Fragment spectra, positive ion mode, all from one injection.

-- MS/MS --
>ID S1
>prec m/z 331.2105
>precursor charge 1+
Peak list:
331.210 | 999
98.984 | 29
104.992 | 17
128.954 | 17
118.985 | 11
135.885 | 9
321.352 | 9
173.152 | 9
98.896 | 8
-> Tentative composition C15H32NaO6+. This ion alone may not settle the call. Retention 3.0 min.

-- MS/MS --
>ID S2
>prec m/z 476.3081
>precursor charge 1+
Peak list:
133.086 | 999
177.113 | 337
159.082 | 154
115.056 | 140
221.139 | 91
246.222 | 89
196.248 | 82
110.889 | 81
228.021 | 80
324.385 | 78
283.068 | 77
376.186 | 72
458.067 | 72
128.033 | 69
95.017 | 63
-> Likely decaethylene glycol, OCCOCCOCCOCCOCCOCCOCCOCCOCCOCCO (C20H42O11, [M+NH4]+). Class: Organooxygen compounds. Retention 2.6 min.
Possible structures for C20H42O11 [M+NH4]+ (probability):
- decaethylene glycol, OCCOCCOCCOCCOCCOCCOCCOCCOCCOCCO 0.87
- other 0.13
Peaks:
- m/z 133.086 C6H13O3+ from *CCOCCOCCO
- m/z 177.113 C8H17O4+ from *CCOCCOCCOCCO
- m/z 221.139 C10H21O5+ from *CCOCCOCCOCCOCCO
- m/z 246.222 C17H28N+

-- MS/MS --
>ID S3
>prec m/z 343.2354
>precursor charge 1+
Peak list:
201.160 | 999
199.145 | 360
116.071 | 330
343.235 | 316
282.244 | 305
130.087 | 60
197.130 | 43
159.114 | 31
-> Fragments with one fitting formula: 130.087 C6H12NO2+, 116.071 C5H10NO2+. Retention 2.9 min.

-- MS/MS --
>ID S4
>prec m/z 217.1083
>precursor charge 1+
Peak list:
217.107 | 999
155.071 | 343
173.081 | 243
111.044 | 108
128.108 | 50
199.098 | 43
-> Tentative composition C10H17O5+. This scan alone may not settle the call. Retention 2.9 min.
Possible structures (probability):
- Lactone G (AA-DEG), O=C1CCCCC(=O)OCCOCCO1 as [M+H]+ 0.36
- bis(2-hydroxyethyl) hexanedioate, O=C(CCCCC(=O)OCCO)OCCO as [M+H-H2O]+ 0.04
- 6-[2-(2-hydroxyethoxy)ethoxy]-6-oxohexanoic acid, O=C(O)CCCCC(=O)OCCOCCO as [M+H-H2O]+ 0.03
- other 0.57
Peaks:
- m/z 111.044 C6H7O2+ (loss of C4H10O3)
- m/z 155.071 C8H11O3+ (loss of C2H6O2)
- m/z 173.081 C8H13O4+ (loss of C2H4O)
- m/z 217.107 C10H17O5+ (precursor)

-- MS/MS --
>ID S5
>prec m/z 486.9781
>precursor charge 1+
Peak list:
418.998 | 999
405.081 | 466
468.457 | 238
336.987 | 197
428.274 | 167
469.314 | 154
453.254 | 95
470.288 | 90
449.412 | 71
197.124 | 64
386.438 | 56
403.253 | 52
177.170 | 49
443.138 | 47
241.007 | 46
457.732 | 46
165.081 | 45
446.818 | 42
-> Probably not a sample metabolite as such: salt cluster ion, C10H12O10F3Na6+. This scan alone may not settle the call. Retention 2.8 min.

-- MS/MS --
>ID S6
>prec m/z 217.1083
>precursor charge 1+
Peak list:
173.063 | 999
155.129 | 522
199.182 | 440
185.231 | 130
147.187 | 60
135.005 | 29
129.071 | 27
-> Tentative composition C10H17O5+. This scan alone may not settle the call. Some main peaks are unassigned, so the spectrum may be mixed. Retention 2.9 min.

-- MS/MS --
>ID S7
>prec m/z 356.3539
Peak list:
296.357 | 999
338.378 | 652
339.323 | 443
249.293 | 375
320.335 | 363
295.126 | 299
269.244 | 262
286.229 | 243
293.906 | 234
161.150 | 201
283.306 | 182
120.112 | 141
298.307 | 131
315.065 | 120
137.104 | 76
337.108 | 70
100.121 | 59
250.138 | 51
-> Tentative composition C22H46NO2+. This scan alone may not settle the call. Some main peaks are unassigned, so the spectrum may be mixed. Retention 2.9 min.

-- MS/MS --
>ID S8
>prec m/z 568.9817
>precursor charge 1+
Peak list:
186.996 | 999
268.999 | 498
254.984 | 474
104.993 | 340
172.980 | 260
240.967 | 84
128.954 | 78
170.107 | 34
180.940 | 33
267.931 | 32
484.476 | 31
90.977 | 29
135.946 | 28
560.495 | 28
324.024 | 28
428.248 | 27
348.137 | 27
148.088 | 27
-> Probably not a sample metabolite as such: salt cluster ion, C12H15O12F3Na7+. Retention 2.7 min.

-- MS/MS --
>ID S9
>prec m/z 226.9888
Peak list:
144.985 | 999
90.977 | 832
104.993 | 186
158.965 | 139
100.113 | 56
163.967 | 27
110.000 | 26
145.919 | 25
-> Reads as inorganic or metal-containing ion. Retention 2.7 min.

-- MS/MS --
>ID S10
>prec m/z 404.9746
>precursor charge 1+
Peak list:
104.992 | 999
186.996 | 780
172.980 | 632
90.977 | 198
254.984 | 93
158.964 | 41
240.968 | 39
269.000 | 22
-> Probably not a sample metabolite as such: salt cluster ion, C8H9O8F3Na5+. Retention 2.7 min.

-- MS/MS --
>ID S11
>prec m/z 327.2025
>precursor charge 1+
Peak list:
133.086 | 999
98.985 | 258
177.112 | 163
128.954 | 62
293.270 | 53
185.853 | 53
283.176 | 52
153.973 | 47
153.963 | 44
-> [M+H]+ of C14H30O8; best candidate, uncertain: heptaethylene glycol, OCCOCCOCCOCCOCCOCCOCCO. This scan alone may not settle the call. Retention 2.5 min.
Possible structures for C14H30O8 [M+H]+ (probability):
- heptaethylene glycol, OCCOCCOCCOCCOCCOCCOCCO 0.53
- other 0.47
Peaks:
- m/z 133.086 C6H13O3+ (loss of C8H18O5)
- m/z 177.112 C8H17O4+ (loss of C6H14O4)
- m/z 283.176 C12H27O7+ (loss of C2H4O)

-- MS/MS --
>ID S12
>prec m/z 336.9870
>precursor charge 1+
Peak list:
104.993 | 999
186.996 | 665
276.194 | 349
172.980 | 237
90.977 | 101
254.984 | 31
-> Reads as inorganic or metal-containing ion. This scan alone may not settle the call. Retention 2.7 min.

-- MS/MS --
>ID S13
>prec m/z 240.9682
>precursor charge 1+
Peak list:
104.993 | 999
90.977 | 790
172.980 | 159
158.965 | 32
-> Probably not a sample metabolite as such: salt cluster ion, C4H5O6Na4+. Retention 2.8 min.

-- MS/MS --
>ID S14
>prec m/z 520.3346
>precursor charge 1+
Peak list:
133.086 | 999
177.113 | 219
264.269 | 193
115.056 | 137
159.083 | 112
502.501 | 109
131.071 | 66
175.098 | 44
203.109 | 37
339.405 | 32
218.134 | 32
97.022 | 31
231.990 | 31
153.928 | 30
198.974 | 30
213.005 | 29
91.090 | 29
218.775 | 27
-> Likely undecaethylene glycol, OCCOCCOCCOCCOCCOCCOCCOCCOCCOCCOCCO (C22H46O12, [M+NH4]+). Class: Organooxygen compounds. Retention 2.6 min.
Possible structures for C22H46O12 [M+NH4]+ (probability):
- undecaethylene glycol, OCCOCCOCCOCCOCCOCCOCCOCCOCCOCCOCCO 0.79
- other 0.21
Peaks:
- m/z 131.071 C6H11O3+
- m/z 133.086 C6H13O3+ from *CCOCCOCCO
- m/z 175.098 C8H15O4+
- m/z 177.113 C8H17O4+ from *CCOCCOCCOCCO
- m/z 264.269 C18H34N+

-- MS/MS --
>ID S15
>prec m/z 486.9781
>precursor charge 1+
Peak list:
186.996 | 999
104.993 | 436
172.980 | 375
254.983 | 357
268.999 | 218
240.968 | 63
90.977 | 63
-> Probably not a sample metabolite as such: salt cluster ion, C10H12O10F3Na6+. Retention 2.7 min.

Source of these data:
Sample origin: Homo sapiens
Instrument: LTQ Orbitrap Velos
Run details: treatment: viral protein ORF3a plasmid; strain: HEK293T; material: cells; time: 48 h
Data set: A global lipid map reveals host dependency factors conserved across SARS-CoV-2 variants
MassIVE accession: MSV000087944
